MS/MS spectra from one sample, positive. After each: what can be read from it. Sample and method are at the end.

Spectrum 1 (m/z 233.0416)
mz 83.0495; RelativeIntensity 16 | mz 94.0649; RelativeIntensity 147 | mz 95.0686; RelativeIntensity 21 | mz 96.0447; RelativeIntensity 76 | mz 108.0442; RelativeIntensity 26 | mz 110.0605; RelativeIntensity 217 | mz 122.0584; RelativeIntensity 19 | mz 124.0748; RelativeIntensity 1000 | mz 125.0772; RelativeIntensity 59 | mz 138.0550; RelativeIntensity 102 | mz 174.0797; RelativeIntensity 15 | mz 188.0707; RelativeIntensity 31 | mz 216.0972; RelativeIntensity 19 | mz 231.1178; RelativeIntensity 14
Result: Best ion formula, uncertain: C10H10NaO5+. This ion alone may not settle the call. Some main peaks are unassigned, so the spectrum may be mixed. Retention time: 0.3 min.

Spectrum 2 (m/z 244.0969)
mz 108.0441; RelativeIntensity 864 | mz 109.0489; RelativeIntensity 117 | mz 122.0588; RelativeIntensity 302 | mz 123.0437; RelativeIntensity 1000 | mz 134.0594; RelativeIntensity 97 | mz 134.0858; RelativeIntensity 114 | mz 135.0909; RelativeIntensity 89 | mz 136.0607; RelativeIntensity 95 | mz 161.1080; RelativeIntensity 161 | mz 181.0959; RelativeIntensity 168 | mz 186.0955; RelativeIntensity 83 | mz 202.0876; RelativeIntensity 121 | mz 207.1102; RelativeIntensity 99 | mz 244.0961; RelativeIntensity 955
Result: C14H14NO3+; most likely C14H13NO3 as [M+H]+. No structure assigned. Confidence 0.80. Retention time: 0.5 min.
Assigned peaks: 244.0961 precursor; 134.0594 C8H8NO+; 123.0437 C7H7O2+; 122.0588 C7H8NO+; 108.0441 C6H6NO+

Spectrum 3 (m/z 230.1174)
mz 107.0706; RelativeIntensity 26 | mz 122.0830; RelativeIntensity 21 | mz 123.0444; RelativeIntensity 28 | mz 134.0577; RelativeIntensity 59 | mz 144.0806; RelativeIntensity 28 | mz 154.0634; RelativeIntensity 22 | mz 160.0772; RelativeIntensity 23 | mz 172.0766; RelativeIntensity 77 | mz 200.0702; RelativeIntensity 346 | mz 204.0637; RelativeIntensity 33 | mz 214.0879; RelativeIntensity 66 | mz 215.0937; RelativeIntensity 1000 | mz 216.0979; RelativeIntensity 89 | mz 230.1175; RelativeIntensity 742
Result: Best ion formula, uncertain: C14H16NO2+. The call may need more than this one scan. Confidence 0.76. Retention time: 0.6 min.
Assigned peaks: 230.1175 precursor; 215.0937 C13H13NO2+•; 200.0702 C12H10NO2+

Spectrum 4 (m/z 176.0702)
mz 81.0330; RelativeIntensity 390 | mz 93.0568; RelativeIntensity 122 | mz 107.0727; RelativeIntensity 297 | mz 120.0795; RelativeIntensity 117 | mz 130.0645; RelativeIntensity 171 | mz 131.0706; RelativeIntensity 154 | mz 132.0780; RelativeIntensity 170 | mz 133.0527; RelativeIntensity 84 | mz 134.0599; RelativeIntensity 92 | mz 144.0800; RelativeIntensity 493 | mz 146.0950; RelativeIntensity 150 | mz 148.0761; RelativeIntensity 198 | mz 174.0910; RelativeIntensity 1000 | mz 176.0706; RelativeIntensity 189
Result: Best ion formula, uncertain: C10H10NO2+. Retention time: 0.6 min.

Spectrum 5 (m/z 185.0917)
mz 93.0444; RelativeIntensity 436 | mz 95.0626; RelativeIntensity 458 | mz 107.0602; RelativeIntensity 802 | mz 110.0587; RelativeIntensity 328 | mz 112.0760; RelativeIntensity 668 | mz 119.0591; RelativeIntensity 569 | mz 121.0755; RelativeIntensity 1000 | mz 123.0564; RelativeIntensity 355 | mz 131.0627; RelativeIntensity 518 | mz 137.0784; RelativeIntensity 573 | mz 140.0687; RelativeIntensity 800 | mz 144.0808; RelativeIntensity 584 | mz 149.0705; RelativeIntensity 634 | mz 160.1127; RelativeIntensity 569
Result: C8H13N2O3+; most likely C8H12N2O3 as [M+H]+. No structure assigned. Retention time: 0.4 min.

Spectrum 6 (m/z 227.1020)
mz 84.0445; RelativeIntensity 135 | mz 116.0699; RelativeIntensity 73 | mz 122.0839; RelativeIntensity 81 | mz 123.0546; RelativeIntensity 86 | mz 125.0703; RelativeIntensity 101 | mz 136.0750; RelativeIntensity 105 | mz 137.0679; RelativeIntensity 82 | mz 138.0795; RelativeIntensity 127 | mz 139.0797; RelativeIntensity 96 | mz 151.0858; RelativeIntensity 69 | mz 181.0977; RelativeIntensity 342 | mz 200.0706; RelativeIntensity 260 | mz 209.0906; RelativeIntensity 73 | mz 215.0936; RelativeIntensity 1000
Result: C10H15N2O4+; most likely C10H14N2O4 as [M+H]+. No structure assigned. Some main peaks are unassigned, so the spectrum may be mixed. Retention time: 0.6 min.

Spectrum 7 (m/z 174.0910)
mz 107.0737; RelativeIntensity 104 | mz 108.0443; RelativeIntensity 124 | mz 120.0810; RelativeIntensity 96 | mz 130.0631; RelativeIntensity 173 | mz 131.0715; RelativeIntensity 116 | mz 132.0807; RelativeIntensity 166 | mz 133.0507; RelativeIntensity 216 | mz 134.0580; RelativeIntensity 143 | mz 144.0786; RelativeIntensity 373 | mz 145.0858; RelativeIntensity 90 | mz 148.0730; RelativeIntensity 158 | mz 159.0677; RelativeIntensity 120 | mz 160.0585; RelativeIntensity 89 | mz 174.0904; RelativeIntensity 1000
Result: C11H12NO+; most likely C11H11NO as [M+H]+. No structure assigned. Retention time: 0.8 min.

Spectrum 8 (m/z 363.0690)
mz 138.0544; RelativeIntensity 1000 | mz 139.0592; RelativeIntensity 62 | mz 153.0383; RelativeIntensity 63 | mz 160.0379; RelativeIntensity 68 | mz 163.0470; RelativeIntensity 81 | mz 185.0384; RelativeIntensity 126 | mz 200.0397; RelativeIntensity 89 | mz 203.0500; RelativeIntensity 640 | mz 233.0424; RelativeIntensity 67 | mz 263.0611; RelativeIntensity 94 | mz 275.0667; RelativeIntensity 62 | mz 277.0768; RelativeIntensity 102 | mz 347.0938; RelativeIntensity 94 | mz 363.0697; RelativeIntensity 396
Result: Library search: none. Formula candidates: C11H16N4O8P+ (score 0.12, explains 92%). Retention time: 0.3 min.

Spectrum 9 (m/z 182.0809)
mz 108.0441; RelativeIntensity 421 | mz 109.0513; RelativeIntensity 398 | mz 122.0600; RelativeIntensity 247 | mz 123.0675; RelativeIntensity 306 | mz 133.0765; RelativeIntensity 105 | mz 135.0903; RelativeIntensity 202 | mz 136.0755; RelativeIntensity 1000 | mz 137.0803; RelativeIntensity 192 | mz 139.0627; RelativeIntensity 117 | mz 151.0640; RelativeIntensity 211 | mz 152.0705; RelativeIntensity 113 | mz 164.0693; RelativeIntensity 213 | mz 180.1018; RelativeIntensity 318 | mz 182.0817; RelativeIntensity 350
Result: C9H12NO3+; most likely C9H11NO3 as [M+H]+. No structure assigned. Confidence 0.90. Retention time: 0.4 min.
Assigned peaks: 182.0817 precursor; 164.0693 C9H10NO2+; 152.0705 C8H10NO2+; 139.0627 C7H9NO2+•; 136.0755 C8H10NO+; 123.0675 C7H9NO+•; 122.0600 C7H8NO+; 109.0513 C6H7NO+•; 108.0441 C6H6NO+

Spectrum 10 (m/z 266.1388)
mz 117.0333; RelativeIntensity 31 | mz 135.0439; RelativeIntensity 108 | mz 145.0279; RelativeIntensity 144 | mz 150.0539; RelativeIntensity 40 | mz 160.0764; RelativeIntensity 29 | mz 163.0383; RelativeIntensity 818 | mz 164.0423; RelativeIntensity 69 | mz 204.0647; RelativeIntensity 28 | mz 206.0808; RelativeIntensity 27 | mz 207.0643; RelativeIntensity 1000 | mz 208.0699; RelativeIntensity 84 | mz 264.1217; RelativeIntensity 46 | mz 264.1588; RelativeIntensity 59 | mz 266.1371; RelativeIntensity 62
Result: [M]+ of C14H20NO4; best candidate, uncertain: Caffeoylcholine, C[N+](C)(C)CCOC(=O)C=Cc1ccc(O)c(O)c1. Class: Cinnamic acids and derivatives. Confidence 0.69. Retention time: 0.9 min.
Ranked candidates for C14H20NO4 [M]+: 0.69 Caffeoylcholine, C[N+](C)(C)CCOC(=O)C=Cc1ccc(O)c(O)c1; 0.31 none of these
Assigned peaks: 266.1371 precursor; 207.0643 C11H11O4+; 163.0383 C9H7O3+; 150.0539 C8H8NO2+; 145.0279 C9H5O2+; 135.0439 C8H7O2+

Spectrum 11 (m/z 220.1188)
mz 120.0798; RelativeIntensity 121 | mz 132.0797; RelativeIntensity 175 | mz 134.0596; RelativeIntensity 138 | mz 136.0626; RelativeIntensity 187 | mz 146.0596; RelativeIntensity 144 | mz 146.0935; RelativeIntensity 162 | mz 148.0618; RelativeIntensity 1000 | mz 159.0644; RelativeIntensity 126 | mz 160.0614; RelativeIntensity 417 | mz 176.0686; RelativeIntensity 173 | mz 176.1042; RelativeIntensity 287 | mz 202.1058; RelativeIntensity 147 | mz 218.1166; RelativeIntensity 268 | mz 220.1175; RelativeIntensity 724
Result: Best ion formula, uncertain: C10H14N5O+. Confidence 0.82. Retention time: 0.4 min.
Ranked candidates for C10H13N5O [M+H]+: 0.36 Zeatin, CC(=CCNc1nc[nH]c2ncnc1-2)CO; 0.64 none of these
Assigned peaks: 220.1175 precursor; 176.1042 C9H12N4+•; 176.0686 C8H8N4O+•; 160.0614 C7H6N5+; 148.0618 C6H6N5+; 136.0626 C7H8N2O+•; 134.0596 C8H8NO+; 120.0798 C8H10N+

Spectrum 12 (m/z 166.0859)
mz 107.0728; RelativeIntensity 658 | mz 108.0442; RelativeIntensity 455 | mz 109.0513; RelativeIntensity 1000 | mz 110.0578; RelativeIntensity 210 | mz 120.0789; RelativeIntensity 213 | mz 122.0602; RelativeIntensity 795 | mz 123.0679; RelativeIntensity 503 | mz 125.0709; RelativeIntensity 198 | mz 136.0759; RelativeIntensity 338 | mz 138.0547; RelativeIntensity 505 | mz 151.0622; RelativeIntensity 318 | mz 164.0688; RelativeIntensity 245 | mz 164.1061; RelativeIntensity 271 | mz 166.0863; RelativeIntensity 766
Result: C9H12NO2+; most likely C9H11NO2 as [M+H]+. No structure assigned. Confidence 0.75. Retention time: 0.4 min.
Assigned peaks: 166.0863 precursor; 151.0622 C8H9NO2+•; 138.0547 C7H8NO2+; 136.0759 C8H10NO+; 123.0679 C7H9NO+•; 122.0602 C7H8NO+; 109.0513 C6H7NO+•; 108.0442 C6H6NO+; 107.0728 C7H9N+•

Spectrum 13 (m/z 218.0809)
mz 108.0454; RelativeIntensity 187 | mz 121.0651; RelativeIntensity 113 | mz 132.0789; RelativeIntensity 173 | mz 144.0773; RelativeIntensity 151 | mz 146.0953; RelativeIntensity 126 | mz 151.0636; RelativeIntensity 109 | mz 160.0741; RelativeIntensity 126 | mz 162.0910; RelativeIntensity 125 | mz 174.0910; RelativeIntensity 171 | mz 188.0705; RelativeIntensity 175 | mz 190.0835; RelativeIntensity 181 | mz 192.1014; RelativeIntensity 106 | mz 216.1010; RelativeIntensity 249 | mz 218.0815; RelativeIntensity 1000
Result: Best ion formula, uncertain: C12H12NO3+. Retention time: 0.6 min.

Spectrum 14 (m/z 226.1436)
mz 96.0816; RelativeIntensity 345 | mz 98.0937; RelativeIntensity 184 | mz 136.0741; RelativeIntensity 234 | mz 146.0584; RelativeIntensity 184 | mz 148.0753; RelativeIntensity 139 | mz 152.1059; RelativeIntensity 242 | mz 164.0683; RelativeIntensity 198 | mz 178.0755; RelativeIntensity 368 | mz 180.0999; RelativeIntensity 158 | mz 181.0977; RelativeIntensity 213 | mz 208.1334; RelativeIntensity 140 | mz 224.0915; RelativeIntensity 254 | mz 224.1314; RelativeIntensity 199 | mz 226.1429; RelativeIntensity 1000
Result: Best ion formula, uncertain: C12H20NO3+. The call may need more than this one scan. Retention time: 0.4 min.

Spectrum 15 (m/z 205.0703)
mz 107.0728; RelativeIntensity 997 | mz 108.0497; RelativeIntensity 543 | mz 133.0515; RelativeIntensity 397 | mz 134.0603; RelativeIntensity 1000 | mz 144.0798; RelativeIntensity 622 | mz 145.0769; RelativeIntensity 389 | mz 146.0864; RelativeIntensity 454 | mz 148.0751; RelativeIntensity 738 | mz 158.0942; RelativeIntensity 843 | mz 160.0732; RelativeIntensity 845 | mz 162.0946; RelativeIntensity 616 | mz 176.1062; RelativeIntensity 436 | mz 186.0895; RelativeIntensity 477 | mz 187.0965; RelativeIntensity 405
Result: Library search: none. No formula scored well. Retention time: 0.5 min.

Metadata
Source given for the study: food fermentation metagenome
Mass spectrometer: maXis
Preparation in this study: Standard ethanol extraction; C18 reversed-phase UHPLC, Bruker maXis Impact, positive polarity data-dependent LC-MS/MS.
Method: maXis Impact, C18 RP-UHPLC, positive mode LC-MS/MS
Extract: ethanol
Study: GFOP - Food - Plate4 fermented
